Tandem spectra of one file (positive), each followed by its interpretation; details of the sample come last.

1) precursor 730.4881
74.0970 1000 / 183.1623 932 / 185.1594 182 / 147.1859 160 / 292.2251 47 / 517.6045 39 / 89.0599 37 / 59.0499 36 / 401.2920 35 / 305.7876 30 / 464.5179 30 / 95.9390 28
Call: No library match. Tentative formulas, best first: C42H68NO9+ (55% of fragment height). Fragments with one fitting formula: 74.0970 C4H12N+. It comes off at 11.1 min.

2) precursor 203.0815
171.0552 1000 (C10H7N2O+) / 203.0817 593 (C11H11N2O2+ (precursor)) / 119.0859 20 / 162.0502 17 / 59.9163 16
Call: C11H11N2O2+; most likely C11H10N2O2 as [M+H]+. No structure assigned. Estimated probability 0.90. It comes off at 11.1 min.

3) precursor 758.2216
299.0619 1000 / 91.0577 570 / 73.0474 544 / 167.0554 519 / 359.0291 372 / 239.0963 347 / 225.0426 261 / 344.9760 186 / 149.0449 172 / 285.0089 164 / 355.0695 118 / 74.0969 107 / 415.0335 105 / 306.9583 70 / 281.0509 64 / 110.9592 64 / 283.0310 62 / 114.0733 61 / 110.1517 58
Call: Likely siloxane background ion. Estimated probability 0.95. It comes off at 11.1 min.

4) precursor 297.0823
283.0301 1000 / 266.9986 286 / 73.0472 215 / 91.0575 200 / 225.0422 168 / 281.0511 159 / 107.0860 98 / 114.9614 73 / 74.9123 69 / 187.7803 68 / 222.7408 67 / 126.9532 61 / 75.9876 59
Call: Likely iron adduct ion: FeC10H25O4S+. Estimated probability 0.68. It comes off at 11.1 min.

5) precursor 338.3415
69.0705 1000 (C5H9+) / 83.0860 997 (C6H11+) / 97.1016 828 (C7H13+) / 57.0705 804 (C4H9+) / 71.0861 550 (C5H11+) / 81.0704 549 (C6H9+) / 95.0859 448 (C7H11+) / 111.1170 432 (C8H15+) / 338.3417 421 (C22H44NO+ (precursor)) / 135.1169 370 (C10H15+) / 55.0549 338 (C4H7+) / 109.1016 311 (C8H13+) / 114.0915 305 (C6H12NO+) / 303.3036 303 / 100.0762 288 (C5H10NO+) / 67.0549 268 (C5H7+) / 149.1324 261 (C11H17+) / 97.0650 236 (C6H9O+) / 121.1018 235 (C9H13+) / 85.1018 234 (C6H13+) / 321.3148 224 / 111.0808 199 (C7H11O+) / 86.0607 189 (C4H8NO+) / 128.1075 185 (C7H14NO+) / 123.1177 172 (C9H15+) / 107.0859 167 (C8H11+) / 93.0702 159 (C7H9+) / 163.1477 159 (C12H19+)
Call: C22H44NO+; most likely C22H43NO as [M+H]+. No structure assigned. Likely class: Fatty Acyls. Estimated probability 0.94. It comes off at 11.2 min.

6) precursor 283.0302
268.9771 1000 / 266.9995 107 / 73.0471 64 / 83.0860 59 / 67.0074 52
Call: Likely inorganic or metal-containing ion. Estimated probability 0.80. It comes off at 11.2 min.

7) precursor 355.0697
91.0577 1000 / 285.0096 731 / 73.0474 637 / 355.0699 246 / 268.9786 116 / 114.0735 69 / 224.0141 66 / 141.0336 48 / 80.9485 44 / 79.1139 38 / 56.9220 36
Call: Likely siloxane background ion. Estimated probability 0.95. It comes off at 11.2 min.

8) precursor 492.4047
74.0970 1000 / 57.0705 117 (C4H9+) / 217.7551 115 / 434.5341 45 / 135.1579 45
Call: Tentative composition C30H54NO4+. Estimated probability 0.50. It comes off at 11.2 min.

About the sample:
MS platform: Q Exactive HF
Study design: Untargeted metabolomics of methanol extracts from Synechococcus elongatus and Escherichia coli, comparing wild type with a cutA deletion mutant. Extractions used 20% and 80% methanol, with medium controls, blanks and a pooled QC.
Run type: blank
Study: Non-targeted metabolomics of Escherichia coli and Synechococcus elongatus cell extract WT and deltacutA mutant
